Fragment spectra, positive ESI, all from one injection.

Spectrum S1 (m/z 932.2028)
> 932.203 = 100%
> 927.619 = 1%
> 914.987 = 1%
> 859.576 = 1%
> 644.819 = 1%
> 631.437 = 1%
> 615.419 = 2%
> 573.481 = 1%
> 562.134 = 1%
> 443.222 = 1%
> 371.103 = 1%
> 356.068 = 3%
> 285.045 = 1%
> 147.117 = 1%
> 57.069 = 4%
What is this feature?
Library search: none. Formula: undetermined. By mass alone: 147.117 C11H15+, 57.069 C4H9+. Eluted at 6.8 min.

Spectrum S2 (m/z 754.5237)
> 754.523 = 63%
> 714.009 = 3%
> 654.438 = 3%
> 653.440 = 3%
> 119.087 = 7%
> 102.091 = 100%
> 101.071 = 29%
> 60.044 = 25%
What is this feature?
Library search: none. Formula: undetermined. By mass alone: 102.091 C5H12NO+, 101.071 C4H9N2O+, 60.044 C2H6NO+. Eluted at 6.8 min.

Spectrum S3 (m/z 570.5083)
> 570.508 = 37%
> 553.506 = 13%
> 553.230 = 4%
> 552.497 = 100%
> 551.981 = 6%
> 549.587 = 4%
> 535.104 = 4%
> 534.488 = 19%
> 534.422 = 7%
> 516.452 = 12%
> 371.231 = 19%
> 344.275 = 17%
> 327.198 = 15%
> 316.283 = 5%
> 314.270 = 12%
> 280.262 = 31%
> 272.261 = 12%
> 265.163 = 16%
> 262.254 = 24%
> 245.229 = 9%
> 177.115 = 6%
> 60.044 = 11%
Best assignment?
Tentatively the lipid Cer 34:1;O4 (C34H67NO5, [M+H]+). (p = 0.61). Eluted at 6.8 min.
Fragment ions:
60.044 C2H6NO+
280.262 C18H34NO+
314.270 C18H36NO3+
316.283 C18H38NO3+
516.452 C34H60O3+•
534.488 C34H64NO3+ (loss of 2 H2O)
552.497 C34H66NO4+ (loss of H2O)
570.508 C34H68NO5+ (precursor)

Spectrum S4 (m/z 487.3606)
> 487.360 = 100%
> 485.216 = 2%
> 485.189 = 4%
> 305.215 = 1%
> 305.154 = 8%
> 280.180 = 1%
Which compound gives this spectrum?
Best ion formula, uncertain: C25H52NaO7+. This scan alone may not settle the call. Eluted at 6.8 min.

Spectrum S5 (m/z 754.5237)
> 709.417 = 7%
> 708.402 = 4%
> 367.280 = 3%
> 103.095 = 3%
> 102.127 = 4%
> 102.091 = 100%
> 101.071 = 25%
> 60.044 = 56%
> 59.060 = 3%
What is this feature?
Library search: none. Formula: undetermined. By mass alone: 102.091 C5H12NO+, 101.071 C4H9N2O+, 60.044 C2H6NO+. Eluted at 6.8 min.

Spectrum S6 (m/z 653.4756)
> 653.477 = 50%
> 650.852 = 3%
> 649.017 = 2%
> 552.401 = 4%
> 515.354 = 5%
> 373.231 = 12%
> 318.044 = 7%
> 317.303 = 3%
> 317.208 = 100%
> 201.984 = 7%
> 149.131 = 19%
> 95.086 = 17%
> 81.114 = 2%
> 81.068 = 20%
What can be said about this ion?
Best ion formula, uncertain: C39H66NaO6+. Eluted at 6.9 min.
Fragment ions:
95.086 C7H11+
149.131 C11H17+
317.208 C18H30NaO3+
653.477 C39H66NaO6+ (precursor)

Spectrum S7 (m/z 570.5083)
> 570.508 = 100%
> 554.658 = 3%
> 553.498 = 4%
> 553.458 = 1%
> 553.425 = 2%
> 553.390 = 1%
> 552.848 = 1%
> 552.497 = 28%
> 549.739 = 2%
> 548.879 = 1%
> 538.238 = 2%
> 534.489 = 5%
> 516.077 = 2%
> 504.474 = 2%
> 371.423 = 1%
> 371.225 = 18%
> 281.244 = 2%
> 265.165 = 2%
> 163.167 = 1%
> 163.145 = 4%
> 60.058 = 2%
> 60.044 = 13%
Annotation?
Tentatively the lipid Cer 34:1;O4 (C34H67NO5, [M+H]+). (p = 0.58). Eluted at 6.8 min.
Fragment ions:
60.044 C2H6NO+
504.474 C33H62NO2+ (loss of CH6O3)
534.489 C34H64NO3+ (loss of 2 H2O)
552.497 C34H66NO4+ (loss of H2O)
570.508 C34H68NO5+ (precursor)

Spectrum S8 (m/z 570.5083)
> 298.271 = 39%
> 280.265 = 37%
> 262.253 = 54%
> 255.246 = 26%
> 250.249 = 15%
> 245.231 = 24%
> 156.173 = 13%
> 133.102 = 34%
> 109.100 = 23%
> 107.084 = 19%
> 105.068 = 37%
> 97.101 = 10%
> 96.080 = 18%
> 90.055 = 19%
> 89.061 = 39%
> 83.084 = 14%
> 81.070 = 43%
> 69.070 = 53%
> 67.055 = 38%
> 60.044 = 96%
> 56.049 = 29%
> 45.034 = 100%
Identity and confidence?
Best ion formula, uncertain: C34H68NO5+. (p = 0.73). Eluted at 6.8 min.
Fragment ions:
45.034 C2H5O+
56.049 C3H6N+
60.044 C2H6NO+
67.055 C5H7+
69.070 C5H9+
81.070 C6H9+
90.055 C3H8NO2+
96.080 C6H10N+
97.101 C7H13+
107.084 C8H11+
109.100 C8H13+
133.102 C10H13+
262.253 C18H32N+

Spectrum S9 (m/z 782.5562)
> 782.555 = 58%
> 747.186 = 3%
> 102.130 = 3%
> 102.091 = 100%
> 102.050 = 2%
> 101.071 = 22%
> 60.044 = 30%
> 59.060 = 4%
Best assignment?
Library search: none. Formula: undetermined. By mass alone: 101.071 C4H9N2O+, 60.044 C2H6NO+. Eluted at 7.0 min.

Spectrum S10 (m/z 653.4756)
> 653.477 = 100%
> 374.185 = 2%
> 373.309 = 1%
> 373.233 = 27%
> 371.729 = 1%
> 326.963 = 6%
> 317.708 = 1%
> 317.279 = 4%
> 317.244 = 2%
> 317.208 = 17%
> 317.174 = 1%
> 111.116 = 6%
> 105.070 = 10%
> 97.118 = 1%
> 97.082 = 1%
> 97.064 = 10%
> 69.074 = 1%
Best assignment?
Best ion formula, uncertain: C39H66NaO6+. Eluted at 6.9 min.
Fragment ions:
97.064 C6H9O+
105.070 C8H9+
111.116 C8H15+
317.174 C19H25O4+
317.208 C18H30NaO3+
317.244 C19H34NaO2+
317.279 C20H38NaO+
373.233 C21H34NaO4+
373.309 C25H41O2+
653.477 C39H66NaO6+ (precursor)

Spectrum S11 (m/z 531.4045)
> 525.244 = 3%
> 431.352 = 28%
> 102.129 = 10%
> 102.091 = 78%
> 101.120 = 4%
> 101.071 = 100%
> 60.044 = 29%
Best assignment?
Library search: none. Formula: undetermined. By mass alone: 102.091 C5H12NO+, 101.071 C4H9N2O+, 60.044 C2H6NO+. Eluted at 7.0 min.

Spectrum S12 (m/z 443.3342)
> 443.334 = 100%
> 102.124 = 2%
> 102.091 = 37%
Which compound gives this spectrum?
Best ion formula, uncertain: C23H48NaO6+. This scan alone may not settle the call. Eluted at 6.9 min.

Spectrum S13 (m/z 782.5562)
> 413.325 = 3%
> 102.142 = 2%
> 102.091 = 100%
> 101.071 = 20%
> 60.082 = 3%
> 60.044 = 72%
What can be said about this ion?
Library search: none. Formula: undetermined. By mass alone: 102.091 C5H12NO+, 101.071 C4H9N2O+, 60.044 C2H6NO+. Eluted at 7.0 min.

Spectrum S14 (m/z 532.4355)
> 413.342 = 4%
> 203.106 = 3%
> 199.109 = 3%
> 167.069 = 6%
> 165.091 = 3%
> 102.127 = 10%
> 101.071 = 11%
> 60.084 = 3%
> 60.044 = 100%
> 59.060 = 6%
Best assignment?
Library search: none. Formula: undetermined. By mass alone: 102.127 C6H16N+, 101.071 C4H9N2O+, 60.044 C2H6NO+, 59.060 C2H7N2+. Eluted at 7.0 min.

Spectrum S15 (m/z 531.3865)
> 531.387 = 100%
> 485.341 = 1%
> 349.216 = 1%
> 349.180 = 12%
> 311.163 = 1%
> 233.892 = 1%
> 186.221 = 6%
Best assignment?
Best ion formula, uncertain: C27H56NaO8+. Another ion of the same compound would help confirm this. Eluted at 6.9 min.

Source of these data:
Sample origin: Thapsia garganica
Preparation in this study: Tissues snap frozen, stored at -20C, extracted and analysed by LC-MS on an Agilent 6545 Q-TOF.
Study: Thapsia Chemical Defense
Keywords: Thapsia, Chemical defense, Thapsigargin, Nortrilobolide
